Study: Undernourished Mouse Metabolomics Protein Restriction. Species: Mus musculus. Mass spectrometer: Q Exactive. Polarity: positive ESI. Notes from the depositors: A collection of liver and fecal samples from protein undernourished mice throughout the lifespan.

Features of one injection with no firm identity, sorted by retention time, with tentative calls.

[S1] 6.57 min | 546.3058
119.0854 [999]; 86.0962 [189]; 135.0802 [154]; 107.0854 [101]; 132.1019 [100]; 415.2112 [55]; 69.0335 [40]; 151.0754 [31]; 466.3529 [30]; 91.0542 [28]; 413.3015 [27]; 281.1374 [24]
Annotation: Candidate ion formulas, none certain: C30H44NO8+ (93% of fragment height). If C30H44NO8+: main product ions: 415.2112 C24H31O6+, 135.0802 C9H11O+, 119.0854 C9H11+, 107.0854 C8H11+, 69.0335 C4H5O+.

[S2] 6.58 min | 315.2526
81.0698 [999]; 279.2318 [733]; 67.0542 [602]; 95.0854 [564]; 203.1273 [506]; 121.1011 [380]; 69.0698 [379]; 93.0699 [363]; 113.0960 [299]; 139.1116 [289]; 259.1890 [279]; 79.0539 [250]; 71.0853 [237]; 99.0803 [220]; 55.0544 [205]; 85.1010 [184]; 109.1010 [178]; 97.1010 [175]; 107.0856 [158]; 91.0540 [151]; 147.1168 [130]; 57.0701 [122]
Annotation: A weak lead: FA 18:1;O2, C18H34O4, [M+H]+. (p = 0.54).
Assigned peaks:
55.0544 C4H7+
57.0701 C4H9+
67.0542 C5H7+
69.0698 C5H9+
71.0853 C5H11+
79.0539 C6H7+
81.0698 C6H9+
85.1010 C6H13+
91.0540 C7H7+
93.0699 C7H9+
95.0854 C7H11+
97.1010 C7H13+
99.0803 C6H11O+
107.0856 C8H11+
109.1010 C8H13+
113.0960 C7H13O+
121.1011 C9H13+
139.1116 C9H15O+
147.1168 C11H15+
203.1273 C10H19O4+
279.2318 C18H31O2+ (loss of 2 H2O)

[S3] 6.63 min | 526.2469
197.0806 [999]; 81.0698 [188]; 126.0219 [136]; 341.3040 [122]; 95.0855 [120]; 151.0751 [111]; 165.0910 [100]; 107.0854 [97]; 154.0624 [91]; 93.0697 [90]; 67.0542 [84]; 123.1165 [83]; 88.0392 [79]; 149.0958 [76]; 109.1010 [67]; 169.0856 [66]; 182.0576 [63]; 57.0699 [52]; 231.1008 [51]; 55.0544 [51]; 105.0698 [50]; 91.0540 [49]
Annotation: Best ion formula, uncertain: C26H40NO8S+. (p = 0.59).
Assigned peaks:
55.0544 C4H7+
57.0699 C4H9+
67.0542 C5H7+
81.0698 C6H9+
88.0392 C3H6NO2+
91.0540 C7H7+
93.0697 C7H9+
95.0855 C7H11+
105.0698 C8H9+
107.0854 C8H11+
109.1010 C8H13+
123.1165 C9H15+
126.0219 C2H8NO3S+
149.0958 C10H13O+
151.0751 C9H11O2+
165.0910 C10H13O2+
169.0856 C9H13O3+
197.0806 C10H13O4+
231.1008 C14H15O3+
Structure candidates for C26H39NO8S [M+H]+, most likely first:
COc1c(O)c(C)c(CC=C(C)CCC=C(C)CCC=C(C)C(=O)NCCS(=O)(=O)O)c(O)c1OC (in silico): 20%
not listed: 80%

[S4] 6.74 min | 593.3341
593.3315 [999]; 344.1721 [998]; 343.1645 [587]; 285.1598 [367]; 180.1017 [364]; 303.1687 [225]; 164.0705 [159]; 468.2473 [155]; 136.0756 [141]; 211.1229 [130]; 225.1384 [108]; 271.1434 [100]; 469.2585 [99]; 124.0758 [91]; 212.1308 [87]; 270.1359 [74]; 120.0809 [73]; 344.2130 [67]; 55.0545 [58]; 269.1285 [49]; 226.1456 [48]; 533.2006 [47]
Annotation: Likely formula C33H44N4O6 ([M+H]+, ion C33H45N4O6+). Class: Tetrapyrroles and derivatives. (p = 0.72).
Assigned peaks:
55.0545 C4H7+
120.0809 C8H10N+
124.0758 C7H10NO+
136.0756 C8H10NO+
164.0705 C9H10NO2+
180.1017 C10H14NO2+
211.1229 C14H15N2+
225.1384 C15H17N2+
269.1285 C16H17N2O2+
271.1434 C16H19N2O2+
285.1598 C17H21N2O2+
343.1645 C19H23N2O4+
344.1721 C19H24N2O4+•
468.2473 C26H34N3O5+
469.2585 C28H37O6+
593.3315 C33H45N4O6+ (precursor)
Structure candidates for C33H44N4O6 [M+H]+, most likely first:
CCC1=C(C)C(CC2=NC(=Cc3[nH]c(CC4NC(=O)C(C)C4CC)c(C)c3CCC(=O)O)C(CCC(=O)O)=C2C)NC1=O (in silico): 17%
not listed: 83%

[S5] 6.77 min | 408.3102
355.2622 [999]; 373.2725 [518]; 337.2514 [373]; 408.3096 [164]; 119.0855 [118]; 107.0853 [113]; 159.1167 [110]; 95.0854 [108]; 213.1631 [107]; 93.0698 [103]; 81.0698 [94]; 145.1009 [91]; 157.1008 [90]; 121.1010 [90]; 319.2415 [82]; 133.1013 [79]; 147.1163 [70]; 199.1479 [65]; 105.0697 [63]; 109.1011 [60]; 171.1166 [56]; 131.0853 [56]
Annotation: [M+NH4]+ of C24H38O4; a weak lead is 7alpha-hydroxy-3-oxo-5beta-cholan-24-oate, CC(CCC(=O)O)C1CCC2C3C(O)CC4CC(=O)CCC4(C)C3CCC12C or something close to it. (p = 0.67).
Assigned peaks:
81.0698 C6H9+
93.0698 C7H9+
95.0854 C7H11+
105.0697 C8H9+
107.0853 C8H11+
109.1011 C8H13+
119.0855 C9H11+
121.1010 C9H13+
131.0853 C10H11+
133.1013 C10H13+
145.1009 C11H13+
147.1163 C11H15+
157.1008 C12H13+
159.1167 C12H15+
171.1166 C13H15+
199.1479 C15H19+
213.1631 C16H21+
319.2415 C24H31+ (loss of H11NO4)
337.2514 C24H33O+ (loss of H9NO3)
355.2622 C24H35O2+ (loss of 2 H2O + NH3)
373.2725 C24H37O3+ (loss of H2O + NH3)
408.3096 C24H42NO4+ (precursor)
Structure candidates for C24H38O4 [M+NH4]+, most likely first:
Apocholic acid, CC(CCC(=O)O)C1CCC2=C3CCC4CC(O)CCC4(C)C3CC(O)C21C: 30%
7alpha-hydroxy-3-oxo-5beta-cholan-24-oate, CC(CCC(=O)O)C1CCC2C3C(O)CC4CC(=O)CCC4(C)C3CCC12C: 12%
not listed: 58%

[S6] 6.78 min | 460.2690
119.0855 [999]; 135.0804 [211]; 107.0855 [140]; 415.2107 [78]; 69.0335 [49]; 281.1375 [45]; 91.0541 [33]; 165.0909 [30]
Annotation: Best ion formula, uncertain: C26H38NO6+. A better scan would help confirm this. (p = 0.70).
Assigned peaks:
69.0335 C4H5O+
107.0855 C8H11+
119.0855 C9H11+
135.0804 C9H11O+
281.1375 C15H21O5+
415.2107 C24H31O6+ (loss of C2H7N)

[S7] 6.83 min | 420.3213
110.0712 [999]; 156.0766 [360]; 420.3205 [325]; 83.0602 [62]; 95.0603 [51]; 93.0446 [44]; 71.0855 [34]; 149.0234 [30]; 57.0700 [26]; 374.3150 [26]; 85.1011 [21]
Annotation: A weak lead: FA 18:1 amide of histidine, C24H41N3O3, [M+H]+. (p = 0.55).
Assigned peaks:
83.0602 C4H7N2+
93.0446 C5H5N2+
95.0603 C5H7N2+
110.0712 C5H8N3+
156.0766 C6H10N3O2+
420.3205 C24H42N3O3+ (precursor)

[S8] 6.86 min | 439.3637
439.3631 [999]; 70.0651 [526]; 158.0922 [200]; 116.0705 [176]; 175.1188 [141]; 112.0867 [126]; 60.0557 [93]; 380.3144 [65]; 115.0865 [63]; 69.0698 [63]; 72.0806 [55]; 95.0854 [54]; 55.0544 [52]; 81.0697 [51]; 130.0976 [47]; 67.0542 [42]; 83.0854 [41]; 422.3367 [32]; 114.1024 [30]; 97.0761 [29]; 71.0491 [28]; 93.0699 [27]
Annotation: A weak lead: FA 18:1 amide of arginine, C24H46N4O3, [M+H]+. (p = 0.52).
Assigned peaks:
55.0544 C4H7+
67.0542 C5H7+
69.0698 C5H9+
70.0651 C4H8N+
71.0491 C4H7O+
72.0806 C4H10N+
81.0697 C6H9+
83.0854 C6H11+
93.0699 C7H9+
95.0854 C7H11+
97.0761 C5H9N2+
112.0867 C5H10N3+
114.1024 C5H12N3+
115.0865 C5H11N2O+
116.0705 C5H10NO2+
130.0976 C5H12N3O+
158.0922 C6H12N3O2+
175.1188 C6H15N4O2+
422.3367 C24H44N3O3+ (loss of NH3)
439.3631 C24H47N4O3+ (precursor)

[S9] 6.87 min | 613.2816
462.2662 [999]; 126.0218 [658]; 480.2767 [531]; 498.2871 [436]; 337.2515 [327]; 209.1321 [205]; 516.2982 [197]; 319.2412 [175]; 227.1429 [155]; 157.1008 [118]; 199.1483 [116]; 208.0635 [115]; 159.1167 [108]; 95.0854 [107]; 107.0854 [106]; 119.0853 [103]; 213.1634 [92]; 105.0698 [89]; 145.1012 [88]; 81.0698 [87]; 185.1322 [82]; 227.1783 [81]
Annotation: Composition C26H49N2O10S2+; not identified further. Class: Steroids and steroid derivatives. (p = 0.97).
Assigned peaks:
81.0698 C6H9+
95.0854 C7H11+
105.0698 C8H9+
107.0854 C8H11+
119.0853 C9H11+
126.0218 C2H8NO3S+
145.1012 C11H13+
157.1008 C12H13+
159.1167 C12H15+
185.1322 C14H17+
199.1483 C15H19+
208.0635 C7H14NO4S+
213.1634 C16H21+
227.1429 C16H19O+
227.1783 C17H23+
516.2982 C26H46NO7S+ (loss of H3NO3S)

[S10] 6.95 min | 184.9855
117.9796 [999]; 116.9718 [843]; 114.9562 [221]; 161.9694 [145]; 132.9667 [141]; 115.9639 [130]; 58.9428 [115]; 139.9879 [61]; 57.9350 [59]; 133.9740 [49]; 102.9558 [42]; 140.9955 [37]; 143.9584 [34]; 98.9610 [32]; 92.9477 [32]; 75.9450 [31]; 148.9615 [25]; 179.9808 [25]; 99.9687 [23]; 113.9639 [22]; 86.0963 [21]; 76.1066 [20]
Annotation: Likely inorganic or metal-containing ion. (p = 0.80)

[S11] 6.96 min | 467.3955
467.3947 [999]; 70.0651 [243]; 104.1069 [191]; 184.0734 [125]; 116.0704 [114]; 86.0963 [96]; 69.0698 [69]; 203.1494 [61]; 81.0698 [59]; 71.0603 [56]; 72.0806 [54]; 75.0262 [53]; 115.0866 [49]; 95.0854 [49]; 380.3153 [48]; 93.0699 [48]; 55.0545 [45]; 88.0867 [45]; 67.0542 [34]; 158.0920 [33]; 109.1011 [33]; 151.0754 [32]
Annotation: By mass alone: 158.0920 C6H12N3O2+, 151.0754 C9H11O2+, 116.0704 C5H10NO2+, 115.0866 C5H11N2O+, 109.1011 C8H13+, 104.1069 C5H14NO+, 95.0854 C7H11+, 93.0699 C7H9+, 88.0867 C3H10N3+, 86.0963 C5H12N+, 81.0698 C6H9+, 72.0806 C4H10N+, 71.0603 C3H7N2+, 70.0651 C4H8N+, 69.0698 C5H9+, 67.0542 C5H7+, 55.0545 C4H7+. Candidate ion formulas, none certain: C26H51N4O3+ (96% of fragment height). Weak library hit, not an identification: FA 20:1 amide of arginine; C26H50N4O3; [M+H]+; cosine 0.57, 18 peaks. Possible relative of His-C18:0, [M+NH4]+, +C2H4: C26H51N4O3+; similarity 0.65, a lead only.

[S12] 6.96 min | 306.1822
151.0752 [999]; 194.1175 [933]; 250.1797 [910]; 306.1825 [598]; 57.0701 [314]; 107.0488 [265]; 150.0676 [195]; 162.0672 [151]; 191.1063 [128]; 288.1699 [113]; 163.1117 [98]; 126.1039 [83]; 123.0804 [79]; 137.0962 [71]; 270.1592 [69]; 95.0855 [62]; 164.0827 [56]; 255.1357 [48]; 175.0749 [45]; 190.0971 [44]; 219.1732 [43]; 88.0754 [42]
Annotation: Candidate ion formulas, none certain: C16H24N3O3+ (100% of fragment height). Top candidate: [M+H]+ of C16H23N3O3. If C16H24N3O3+: fragments: 288.1699 C16H22N3O2+, 270.1592 C16H20N3O+, 250.1797 C15H24NO2+, 194.1175 C11H16NO2+, 191.1063 C12H15O2+, 190.0971 C10H12N3O+, 175.0749 C11H11O2+, 163.1117 C11H15O+, 151.0752 C9H11O2+, 137.0962 C9H13O+, 123.0804 C8H11O+, 107.0488 C7H7O+, 95.0855 C7H11+, 88.0754 C4H10NO+, 57.0701 C4H9+.

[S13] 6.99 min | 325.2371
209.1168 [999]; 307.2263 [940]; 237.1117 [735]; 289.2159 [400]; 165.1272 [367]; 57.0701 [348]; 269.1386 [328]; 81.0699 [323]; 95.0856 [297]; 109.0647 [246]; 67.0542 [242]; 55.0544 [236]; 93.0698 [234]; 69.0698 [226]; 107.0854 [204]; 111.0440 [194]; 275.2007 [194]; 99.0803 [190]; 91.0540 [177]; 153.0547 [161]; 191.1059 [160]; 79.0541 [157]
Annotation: Likely formula C19H32O4 ([M+H]+, ion C19H33O4+). (p = 0.76).
Assigned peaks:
55.0544 C4H7+
57.0701 C4H9+
67.0542 C5H7+
69.0698 C5H9+
79.0541 C6H7+
81.0699 C6H9+
91.0540 C7H7+
93.0698 C7H9+
95.0856 C7H11+
99.0803 C6H11O+
107.0854 C8H11+
109.0647 C7H9O+
111.0440 C6H7O2+
153.0547 C8H9O3+
165.1272 C11H17O+
209.1168 C12H17O3+
275.2007 C18H27O2+ (loss of CH6O2)
289.2159 C19H29O2+ (loss of 2 H2O)
307.2263 C19H31O3+ (loss of H2O)

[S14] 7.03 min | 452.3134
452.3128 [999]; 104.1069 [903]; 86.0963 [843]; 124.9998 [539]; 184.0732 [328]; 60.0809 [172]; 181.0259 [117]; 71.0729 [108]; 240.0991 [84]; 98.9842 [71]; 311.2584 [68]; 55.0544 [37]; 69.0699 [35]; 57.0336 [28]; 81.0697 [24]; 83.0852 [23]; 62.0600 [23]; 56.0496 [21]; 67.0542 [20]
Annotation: Likely formula C22H46NO6P ([M+H]+, ion C22H47NO6P+). Class: Glycerophospholipids. (p = 0.98).
Assigned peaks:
55.0544 C4H7+
60.0809 C3H10N+
86.0963 C5H12N+
98.9842 H4O4P+
104.1069 C5H14NO+
124.9998 C2H6O4P+
181.0259 C5H10O5P+
184.0732 C5H15NO4P+
240.0991 C8H19NO5P+
311.2584 C19H35O3+
452.3128 C22H47NO6P+ (precursor)

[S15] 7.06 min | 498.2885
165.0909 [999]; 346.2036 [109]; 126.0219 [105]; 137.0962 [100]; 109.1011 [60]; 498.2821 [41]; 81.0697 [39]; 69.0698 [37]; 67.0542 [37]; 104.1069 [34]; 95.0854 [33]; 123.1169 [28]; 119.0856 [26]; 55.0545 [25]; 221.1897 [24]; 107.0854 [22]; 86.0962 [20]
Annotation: Likely formula C26H43NO6S ([M+H]+, ion C26H44NO6S+). Class: Prenol lipids. (p = 0.82).
Assigned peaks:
109.1011 C8H13+
126.0219 C2H8NO3S+
137.0962 C9H13O+
165.0909 C10H13O2+
346.2036 C17H32NO4S+
498.2821 C26H44NO6S+ (precursor)
Structure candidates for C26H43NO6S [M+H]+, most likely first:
Cc1c(C)c2c(c(C)c1O)CCC(C)(CCCC(C)CCCC(C)C(=O)NCCS(=O)(=O)O)O2 (in silico): 16%
not listed: 84%

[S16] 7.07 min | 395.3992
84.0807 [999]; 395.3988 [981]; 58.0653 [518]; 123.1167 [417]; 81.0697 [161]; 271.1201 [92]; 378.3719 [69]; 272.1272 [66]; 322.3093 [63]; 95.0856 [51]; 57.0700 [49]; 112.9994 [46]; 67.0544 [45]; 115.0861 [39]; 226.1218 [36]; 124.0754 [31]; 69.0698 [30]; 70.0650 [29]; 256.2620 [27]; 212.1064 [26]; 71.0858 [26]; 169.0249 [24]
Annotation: [M+H]+ of C25H50N2O; a weak lead is N-(2,2,6,6-tetramethylpiperidin-4-yl)hexadecanamide, CCCCCCCCCCCCCCCC(=O)NC1CC(C)(C)NC(C)(C)C1 or something close to it. Class: Fatty Acyls. (p = 0.70).
Assigned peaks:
57.0700 C4H9+
58.0653 C3H8N+
67.0544 C5H7+
81.0697 C6H9+
84.0807 C5H10N+
95.0856 C7H11+
123.1167 C9H15+
322.3093 C21H40NO+ (loss of C4H11N)
378.3719 C25H48NO+ (loss of NH3)
395.3988 C25H51N2O+ (precursor)
Structure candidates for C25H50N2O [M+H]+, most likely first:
N-(2,2,6,6-tetramethylpiperidin-4-yl)hexadecanamide, CCCCCCCCCCCCCCCC(=O)NC1CC(C)(C)NC(C)(C)C1: 70%
not listed: 30%

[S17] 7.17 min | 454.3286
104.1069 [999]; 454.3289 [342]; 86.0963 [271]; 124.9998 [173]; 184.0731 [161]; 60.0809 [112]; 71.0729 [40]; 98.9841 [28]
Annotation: Likely the lipid LPC O-14:0 (C22H48NO6P, [M+H]+). (p = 0.81).
Assigned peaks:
60.0809 C3H10N+
86.0963 C5H12N+
104.1069 C5H14NO+
124.9998 C2H6O4P+
184.0731 C5H15NO4P+
454.3289 C22H49NO6P+ (precursor)

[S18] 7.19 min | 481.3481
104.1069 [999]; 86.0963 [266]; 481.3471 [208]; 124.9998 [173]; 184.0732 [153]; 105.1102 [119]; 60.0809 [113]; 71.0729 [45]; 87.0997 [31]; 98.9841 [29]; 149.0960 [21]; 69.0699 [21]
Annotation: Composition C24H51NO6P+; not identified further. Class: Glycerophospholipids. The selected precursor is its M+1 isotope peak. (p = 0.96)

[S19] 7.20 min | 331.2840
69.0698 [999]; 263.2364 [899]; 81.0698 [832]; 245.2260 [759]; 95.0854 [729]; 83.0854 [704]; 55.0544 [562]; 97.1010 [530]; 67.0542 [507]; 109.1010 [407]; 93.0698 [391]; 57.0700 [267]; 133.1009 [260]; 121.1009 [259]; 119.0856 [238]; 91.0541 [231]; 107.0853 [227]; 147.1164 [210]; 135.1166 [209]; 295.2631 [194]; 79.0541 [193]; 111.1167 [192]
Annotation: [M+H]+ of C19H38O4; a weak lead is methyl 10,18-dihydroxyoctadecanoate, COC(=O)CCCCCCCCC(O)CCCCCCCCO or something close to it. Class: Fatty Acyls. (p = 0.51).
Assigned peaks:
55.0544 C4H7+
57.0700 C4H9+
67.0542 C5H7+
69.0698 C5H9+
79.0541 C6H7+
81.0698 C6H9+
83.0854 C6H11+
91.0541 C7H7+
93.0698 C7H9+
95.0854 C7H11+
97.1010 C7H13+
107.0853 C8H11+
109.1010 C8H13+
111.1167 C8H15+
119.0856 C9H11+
121.1009 C9H13+
133.1009 C10H13+
135.1166 C10H15+
147.1164 C11H15+
245.2260 C18H29+ (loss of CH10O4)
263.2364 C18H31O+ (loss of CH8O3)
295.2631 C19H35O2+ (loss of 2 H2O)
Structure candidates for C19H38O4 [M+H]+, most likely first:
methyl 9,18-dihydroxyoctadecanoate, COC(=O)CCCCCCCC(O)CCCCCCCCCO: 18%
methyl 10,18-dihydroxyoctadecanoate, COC(=O)CCCCCCCCC(O)CCCCCCCCO: 16%
methyl 9,10-dihydroxyoctadecanoate, CCCCCCCCC(O)C(O)CCCCCCCC(=O)OC: 4%
not listed: 62%

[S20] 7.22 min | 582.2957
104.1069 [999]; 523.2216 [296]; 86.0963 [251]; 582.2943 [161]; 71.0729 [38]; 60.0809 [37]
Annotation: Best ion formula, uncertain: C28H50KNO7P+. A better scan would help confirm this. (p = 0.72).
Assigned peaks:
86.0963 C5H12N+
104.1069 C5H14NO+
523.2216 C25H41KO7P+ (loss of C3H9N)
582.2943 C28H50KNO7P+ (precursor)

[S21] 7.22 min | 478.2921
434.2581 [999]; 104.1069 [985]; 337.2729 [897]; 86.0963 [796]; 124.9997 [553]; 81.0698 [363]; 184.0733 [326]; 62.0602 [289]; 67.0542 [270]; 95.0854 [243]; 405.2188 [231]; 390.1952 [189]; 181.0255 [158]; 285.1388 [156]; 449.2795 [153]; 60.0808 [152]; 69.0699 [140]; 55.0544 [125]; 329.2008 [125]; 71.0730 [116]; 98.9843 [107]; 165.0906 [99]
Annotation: Composition C23H45NO7P+; not identified further. (p = 1.00).
Assigned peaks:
55.0544 C4H7+
60.0808 C3H10N+
62.0602 C2H8NO+
67.0542 C5H7+
69.0699 C5H9+
81.0698 C6H9+
86.0963 C5H12N+
95.0854 C7H11+
98.9843 H4O4P+
104.1069 C5H14NO+
124.9997 C2H6O4P+
165.0906 C10H13O2+
181.0255 C5H10O5P+
184.0733 C5H15NO4P+
337.2729 C21H37O3+

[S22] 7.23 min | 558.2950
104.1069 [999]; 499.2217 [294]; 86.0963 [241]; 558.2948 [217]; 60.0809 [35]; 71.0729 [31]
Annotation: A weak lead: LPC 18:2, C26H50NO7P, [M+K]+. (p = 0.58).
Assigned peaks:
86.0963 C5H12N+
104.1069 C5H14NO+
499.2217 C23H41KO7P+ (loss of C3H9N)
558.2948 C26H50KNO7P+ (precursor)
